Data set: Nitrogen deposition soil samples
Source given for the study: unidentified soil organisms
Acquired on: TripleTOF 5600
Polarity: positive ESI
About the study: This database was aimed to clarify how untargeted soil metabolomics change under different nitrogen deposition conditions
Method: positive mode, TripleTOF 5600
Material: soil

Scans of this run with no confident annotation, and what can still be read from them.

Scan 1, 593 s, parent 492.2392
492.242, 100.0 (C29H34NO6+ precursor) / 325.144, 14.1 (C20H21O4+) / 295.133, 8.3 (C19H19O3+) / 277.123, 8.0 (C19H17O2+) / 251.049, 7.0
189.090, 13.5 (C12H13O2+) / 163.076, 47.3 (C10H11O2+) / 159.081, 10.6 (C11H11O+) / 147.080, 12.7 (C10H11O+) / 145.064, 23.3 (C10H9O+)
133.065, 28.4 (C9H9O+) / 121.067, 9.3 / 107.051, 19.7 (C7H7O+) / 105.070, 17.6 (C8H9+)
Assignment: Likely formula C29H30O6 ([M+NH4]+, ion C29H34NO6+).
Ranked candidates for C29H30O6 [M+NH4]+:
  c1ccc(OCC2CO2)c(Cc2cccc(Cc3ccccc3OCC3CO3)c2OCC2CO2)c1, p=9%
  CC(c1ccc(OCC2CO2)cc1)(c1ccc(OCC2CO2)cc1)c1ccc(OCC2CO2)cc1, p=6%
  c1cc(OCC2CO2)ccc1Cc1ccc(Cc2ccc(OCC3CO3)cc2)c(OCC2CO2)c1, p=4%
  not listed, p=81%

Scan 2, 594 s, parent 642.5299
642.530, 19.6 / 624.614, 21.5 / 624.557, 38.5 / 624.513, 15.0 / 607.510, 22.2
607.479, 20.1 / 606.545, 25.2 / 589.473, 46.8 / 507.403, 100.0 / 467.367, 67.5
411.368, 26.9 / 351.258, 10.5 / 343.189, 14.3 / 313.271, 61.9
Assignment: Ion formula probably C37H72NO7+. This scan alone may not settle the call.

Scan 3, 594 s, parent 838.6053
838.601, 38.2 (C47H84NO11+ precursor) / 803.567, 100.0 (C47H79O10+ (loss of H2O + NH3)) / 785.550, 7.8 / 785.513, 2.1 / 723.607, 16.8
529.384, 3.3 / 505.349, 6.7 (C30H49O6+) / 447.311, 2.3 / 429.301, 7.4 (C27H41O4+) / 357.264, 3.2
225.187, 2.0 / 199.132, 2.7
Assignment: Likely formula C47H80O11 ([M+NH4]+, ion C47H84NO11+).

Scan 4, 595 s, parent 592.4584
574.469, 68.8 / 574.439, 40.7 / 557.421, 27.8 (C32H61O5S+ (loss of H2O + NH3)) / 401.316, 20.9 / 395.378, 18.2
395.363, 20.8 / 352.254, 44.1 (C17H38NO4S+) / 334.241, 100.0 (C17H36NO3S+) / 297.258, 9.0 (C22H33+) / 281.057, 56.9
271.245, 12.9 / 159.117, 9.9 (C12H15+) / 97.103, 10.3 (C7H13+) / 80.050, 22.2 (C5H6N+)
Assignment: Likely formula C32H65NO6S ([M+H]+, ion C32H66NO6S+). This scan alone may not settle the call.
Ranked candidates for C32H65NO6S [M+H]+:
  CC(C)CCCCCCCCCCCC(O)C(CS(=O)(=O)O)NC(=O)C(O)CCCCCCCCCCC(C)C, p=29%
  CCCCCCCCCCCCCCC(O)C(CS(=O)(=O)O)NC(=O)C(O)CCCCCCCCCCCCC, p=7%
  not listed, p=64%

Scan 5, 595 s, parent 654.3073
654.307, 100.0 (C39H44NO8+ precursor) / 619.509, 11.6 / 619.486, 32.0 / 619.434, 36.0 / 393.323, 8.2
323.222, 64.6 (C19H31O4+) / 309.240, 78.6 (C19H33O3+) / 308.253, 7.3 / 291.234, 9.7 (C19H31O2+) / 251.198, 41.5
167.144, 10.7 (C11H19O+) / 163.072, 26.9 / 147.082, 12.5 (C10H11O+) / 107.048, 8.5
Assignment: Ion formula probably C39H44NO8+. This scan alone may not settle the call.
Ranked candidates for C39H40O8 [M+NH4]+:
  c1cc(C(CC(c2ccc(OCC3CO3)cc2)c2ccc(OCC3CO3)cc2)c2ccc(OCC3CO3)cc2)ccc1OCC1CO1, p=4%
  c1cc(OCC2CO2)cc(C(CC(c2cccc(OCC3CO3)c2)c2cccc(OCC3CO3)c2)c2cccc(OCC3CO3)c2)c1, p=3%
  c1cc(OCC2CO2)ccc1CCC(c1ccc(OCC2CO2)cc1)(c1ccc(OCC2CO2)cc1)c1ccc(OCC2CO2)cc1, p=3%
  not listed, p=90%

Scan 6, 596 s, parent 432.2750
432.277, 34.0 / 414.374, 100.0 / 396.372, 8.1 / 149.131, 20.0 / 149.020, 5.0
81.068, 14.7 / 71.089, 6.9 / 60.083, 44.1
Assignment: Ion formula probably C25H38NO5+. This ion alone may not settle the call. Some main peaks are unassigned, so the spectrum may be mixed.

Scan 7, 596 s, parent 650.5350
615.537, 7.0 / 615.497, 100.0 (C39H67O5+ (loss of H2O + NH3)) / 597.529, 13.9 / 597.490, 19.9 (C39H65O4+ (loss of 2 H2O + NH3)) / 523.450, 8.9 (C36H59O2+)
517.404, 6.5 / 443.331, 9.0 / 427.358, 6.6 / 337.272, 34.4 (C21H37O3+) / 335.263, 27.3
261.223, 5.7 (C18H29O+) / 163.148, 5.4 (C12H19+) / 95.087, 5.5 (C7H11+) / 81.071, 5.4 (C6H9+)
Assignment: Ion formula probably C39H72NO6+.

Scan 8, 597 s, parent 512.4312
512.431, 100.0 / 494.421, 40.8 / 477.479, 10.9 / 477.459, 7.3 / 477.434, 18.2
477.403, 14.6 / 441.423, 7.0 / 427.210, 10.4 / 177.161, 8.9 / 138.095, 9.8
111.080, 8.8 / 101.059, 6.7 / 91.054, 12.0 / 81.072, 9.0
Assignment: Ion formula probably C30H58NO5+.

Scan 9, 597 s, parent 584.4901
566.510, 46.9 / 566.483, 100.0 (C34H64NO5+ (loss of H2O)) / 566.439, 5.9 / 549.499, 13.1 / 549.484, 8.7
549.449, 5.8 (C34H61O5+ (loss of H2O + NH3)) / 548.558, 11.6 / 548.529, 14.5 / 293.202, 7.4 / 277.218, 4.1 (C18H29O2+)
147.079, 6.0 (C10H11O+) / 142.085, 7.4 / 107.048, 6.4 (C7H7O+) / 81.072, 6.7
Assignment: Ion formula probably C34H66NO6+.

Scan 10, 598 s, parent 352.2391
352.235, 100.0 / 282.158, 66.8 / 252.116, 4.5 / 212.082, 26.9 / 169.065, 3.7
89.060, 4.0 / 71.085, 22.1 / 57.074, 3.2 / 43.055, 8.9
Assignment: Small ions: 89.060 C4H9O2+, 71.085 C5H11+, 43.055 C3H7+. No confident formula. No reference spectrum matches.

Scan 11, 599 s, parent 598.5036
581.490, 26.1 / 580.532, 45.7 / 580.494, 13.1 (C35H66NO5+ (loss of H2O)) / 563.470, 100.0 (C35H63O5+ (loss of H2O + NH3)) / 562.513, 27.3
545.460, 41.0 (C35H61O4+ (loss of 2 H2O + NH3)) / 493.375, 10.5 / 477.386, 10.4 / 411.361, 17.1 / 327.259, 16.5
311.260, 70.1 (C19H35O3+) / 309.243, 28.0 (C19H33O3+) / 83.085, 11.1 (C6H11+) / 81.072, 10.9
Assignment: Likely formula C35H64O6 ([M+NH4]+, ion C35H68NO6+).

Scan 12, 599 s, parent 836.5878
836.594, 44.0 (C47H82NO11+ precursor) / 819.565, 100.0 (C47H79O11+ (loss of NH3)) / 801.545, 82.1 (C47H77O10+ (loss of H2O + NH3)) / 801.506, 8.1 / 783.544, 29.1 (C47H75O9+ (loss of 2 H2O + NH3))
765.524, 12.0 (C43H73O11+ (loss of C4H9N)) / 665.568, 7.3 (C41H77O6+) / 631.426, 10.6 (C37H59O8+) / 509.363, 12.0 / 453.325, 7.5
445.291, 21.8 (C34H37+) / 427.281, 6.8 (C27H39O4+) / 375.254, 7.1 (C23H35O4+) / 199.133, 7.1 (C11H19O3+)
Assignment: Likely formula C47H78O11 ([M+NH4]+, ion C47H82NO11+). This scan alone may not settle the call.

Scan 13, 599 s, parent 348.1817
277.114, 3.7 / 207.102, 4.8 (C12H15O3+) / 182.074, 4.5 / 181.086, 16.6 (C10H13O3+) / 163.075, 30.0 (C10H11O2+)
147.079, 4.1 (C10H11O+) / 145.065, 12.2 (C10H9O+) / 135.080, 5.3 (C9H11O+) / 133.065, 100.0 (C9H9O+) / 121.067, 11.1
107.050, 43.9 (C7H7O+) / 105.070, 37.7 (C8H9+) / 91.054, 6.9 (C7H7+) / 77.042, 9.8
Assignment: Likely formula C19H22O5 ([M+NH4]+, ion C19H26NO5+).
Ranked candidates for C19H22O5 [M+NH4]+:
  OCC(O)COc1ccc(Cc2ccc(OCC3CO3)cc2)cc1, p=13%
  OCC(O)COc1ccccc1Cc1ccccc1OCC1CO1, p=6%
  OCC(O)COc1ccccc1Cc1ccc(OCC2CO2)cc1, p=5%
  not listed, p=76%

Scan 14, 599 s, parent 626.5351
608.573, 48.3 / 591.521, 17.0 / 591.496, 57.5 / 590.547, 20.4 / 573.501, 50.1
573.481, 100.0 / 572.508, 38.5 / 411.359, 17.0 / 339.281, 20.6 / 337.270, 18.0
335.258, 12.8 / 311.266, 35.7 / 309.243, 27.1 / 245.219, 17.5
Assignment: Ion formula probably C37H72NO6+.

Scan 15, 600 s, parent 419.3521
419.353, 75.6 (C27H47O3+ precursor) / 402.239, 3.1 / 402.215, 4.6 / 202.122, 4.9 / 201.116, 2.2
153.054, 100.0 (C8H9O3+) / 149.023, 34.6 / 141.055, 8.2 (C7H9O3+) / 130.059, 5.2 / 125.061, 8.9 (C7H9O2+)
71.087, 9.9 (C5H11+) / 57.078, 2.3 / 55.058, 2.3 / 46.071, 4.7
Assignment: Likely formula C27H46O3 ([M+H]+, ion C27H47O3+).
Ranked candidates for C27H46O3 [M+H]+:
  CCCCCCCCCCCCCCCCCCCCC1=CC(=O)C=C(OC)C1=O (in silico), p=8%
  COc1c(O)cc(O)cc1CCC(C)CCCC(C)CCCC(C)CCC=C(C)C, p=4%
  not listed, p=88%

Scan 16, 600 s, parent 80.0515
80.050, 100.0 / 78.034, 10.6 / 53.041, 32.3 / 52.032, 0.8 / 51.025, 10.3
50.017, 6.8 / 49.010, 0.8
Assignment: The ion is C5H6N+.

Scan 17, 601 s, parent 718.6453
701.618, 47.7 (C44H81N2O4+ (loss of NH3)) / 683.608, 26.4 (C44H79N2O3+ (loss of H2O + NH3)) / 666.593, 2.3 / 665.598, 100.0 (C44H77N2O2+ (loss of 2 H2O + NH3)) / 401.355, 31.8 (C26H45N2O+)
384.326, 37.0 / 367.297, 2.1 / 355.302, 3.1
Assignment: Likely formula C44H80N2O4 ([M+NH4]+, ion C44H84N3O4+).
Ranked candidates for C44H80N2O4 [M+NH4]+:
  CCCCCCC(O)CCCCCCCCCCC(=O)NCc1cccc(CNC(=O)CCCCCCCCCCC(O)CCCCCC)c1, p=30%
  CCCCCCC(O)CCCCCCCCCCC(=O)NCc1ccc(CNC(=O)CCCCCCCCCCC(O)CCCCCC)cc1, p=8%
  not listed, p=62%

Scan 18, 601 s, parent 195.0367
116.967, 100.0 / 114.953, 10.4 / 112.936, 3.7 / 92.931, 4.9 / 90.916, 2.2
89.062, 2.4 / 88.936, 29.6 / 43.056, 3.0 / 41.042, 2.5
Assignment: Reads as inorganic or metal-containing ion.

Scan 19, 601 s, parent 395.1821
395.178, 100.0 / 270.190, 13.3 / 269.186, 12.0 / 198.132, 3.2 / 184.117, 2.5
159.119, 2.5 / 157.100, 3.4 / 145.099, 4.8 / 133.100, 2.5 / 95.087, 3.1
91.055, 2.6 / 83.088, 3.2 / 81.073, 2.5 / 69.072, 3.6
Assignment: Small ions: 95.087 C7H11+, 91.055 C7H7+, 69.072 C5H9+. No confident formula. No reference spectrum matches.

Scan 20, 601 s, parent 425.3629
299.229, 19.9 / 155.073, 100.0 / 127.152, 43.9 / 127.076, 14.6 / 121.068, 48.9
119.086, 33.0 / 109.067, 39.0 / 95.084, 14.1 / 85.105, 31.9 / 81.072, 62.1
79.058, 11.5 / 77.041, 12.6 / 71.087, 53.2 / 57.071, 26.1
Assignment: The ion is C26H49O4+.

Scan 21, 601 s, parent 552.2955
552.299, 80.4 (C32H42NO7+ precursor) / 534.491, 17.4 / 269.116, 16.7 (C17H17O3+) / 189.087, 19.9 / 177.090, 19.2 (C11H13O2+)
171.077, 16.3 / 163.078, 100.0 / 159.080, 16.3 (C11H11O+) / 147.080, 16.2 (C10H11O+) / 145.064, 35.9 (C10H9O+)
133.064, 54.2 (C9H9O+) / 121.068, 22.3 / 107.050, 36.4 (C7H7O+) / 105.071, 19.7 (C8H9+)
Assignment: Ion formula probably C32H42NO7+.

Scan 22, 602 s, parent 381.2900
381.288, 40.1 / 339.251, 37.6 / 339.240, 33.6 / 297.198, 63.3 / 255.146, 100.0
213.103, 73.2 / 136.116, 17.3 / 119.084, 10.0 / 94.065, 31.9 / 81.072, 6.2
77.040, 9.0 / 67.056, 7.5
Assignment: The ion is C25H37N2O+.

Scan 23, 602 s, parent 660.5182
660.520, 14.7 (C40H70NO6+ precursor) / 643.467, 10.4 / 642.510, 14.5 (C40H68NO5+ (loss of H2O)) / 625.479, 100.0 (C40H65O5+ (loss of H2O + NH3)) / 607.455, 32.3
565.450, 21.4 (C34H61O6+ (loss of C6H9N)) / 445.369, 10.4 (C29H49O3+) / 347.194, 21.4 / 301.187, 28.3 / 181.121, 40.6 (C11H17O2+)
144.070, 9.8 / 135.114, 9.0 / 111.046, 11.6 (C6H7O2+) / 80.051, 9.8 (C5H6N+)
Assignment: Ion formula probably C40H70NO6+.

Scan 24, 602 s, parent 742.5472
742.555, 65.5 (C41H76NO10+ precursor) / 724.627, 24.5 / 724.582, 28.1 / 724.533, 91.0 (C41H74NO9+ (loss of H2O)) / 706.612, 52.0
689.535, 17.1 / 647.637, 36.5 / 625.494, 19.5 (C33H69O10+) / 562.476, 100.0 / 544.486, 33.4 (C39H62N+)
544.468, 25.8 / 384.337, 20.4 / 308.260, 17.2 (C19H34NO2+) / 290.246, 24.3
Assignment: A weak lead: HexCer 35:3;O4, C41H75NO10, [M+H]+.

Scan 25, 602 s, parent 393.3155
393.316, 100.0 (C28H41O+ precursor) / 269.190, 4.6 (C19H25O+) / 268.183, 61.2 / 267.179, 5.4 / 253.159, 14.6 (C18H21O+)
224.156, 3.8 / 211.150, 3.2 (C16H19+) / 209.132, 4.3 (C16H17+) / 197.133, 3.6 (C15H17+) / 183.117, 2.8 (C14H15+)
157.102, 2.7 (C12H13+) / 109.102, 2.5 (C8H13+) / 83.087, 2.5 (C6H11+) / 69.072, 7.9
Assignment: Tentatively Ergosta-4,6,8(14),22-tetraen-3-one, CC(C)C(C)C=CC(C)C1CCC2=C3C=CC4=CC(=O)CCC4(C)C3CCC21C (C28H40O, [M+H]+).
Ranked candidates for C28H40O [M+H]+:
  Ergosta-4,6,8(14),22-tetraen-3-one, CC(C)C(C)C=CC(C)C1CCC2=C3C=CC4=CC(=O)CCC4(C)C3CCC21C, p=66%
  not listed, p=34%

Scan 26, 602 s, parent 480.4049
463.383, 100.0 (C29H51O4+ (loss of NH3)) / 445.367, 98.0 (C29H49O3+ (loss of H2O + NH3)) / 427.363, 29.2 / 399.366, 33.8 (C28H47O+ (loss of CH7NO3)) / 307.304, 19.8
223.132, 16.8 (C13H19O3+) / 209.143, 36.7 / 181.097, 15.2 / 179.072, 11.3 (C10H11O3+) / 177.090, 43.0 (C11H13O2+)
167.079, 10.9 / 147.080, 10.3 (C10H11O+) / 95.087, 17.9 / 81.073, 10.2
Assignment: Ion formula probably C29H54NO4+.

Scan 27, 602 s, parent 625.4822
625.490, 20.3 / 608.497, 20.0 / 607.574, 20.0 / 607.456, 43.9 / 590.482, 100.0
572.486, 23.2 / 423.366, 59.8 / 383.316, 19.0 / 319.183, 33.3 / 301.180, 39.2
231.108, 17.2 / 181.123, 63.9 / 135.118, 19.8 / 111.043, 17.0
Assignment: Small ions: 135.118 C10H15+. No confident formula. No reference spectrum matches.

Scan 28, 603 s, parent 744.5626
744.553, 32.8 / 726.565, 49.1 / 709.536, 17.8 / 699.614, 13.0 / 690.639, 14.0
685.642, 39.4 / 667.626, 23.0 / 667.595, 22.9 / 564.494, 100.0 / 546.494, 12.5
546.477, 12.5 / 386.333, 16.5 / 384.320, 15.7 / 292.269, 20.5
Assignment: Likely formula C41H77NO10 ([M+H]+, ion C41H78NO10+).

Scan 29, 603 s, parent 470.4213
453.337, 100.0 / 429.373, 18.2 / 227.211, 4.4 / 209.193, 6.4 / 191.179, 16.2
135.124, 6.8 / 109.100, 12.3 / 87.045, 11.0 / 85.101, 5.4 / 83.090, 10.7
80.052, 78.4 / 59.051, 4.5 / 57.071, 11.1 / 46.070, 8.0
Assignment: Ion formula probably C28H56NO4+. This scan alone may not settle the call.
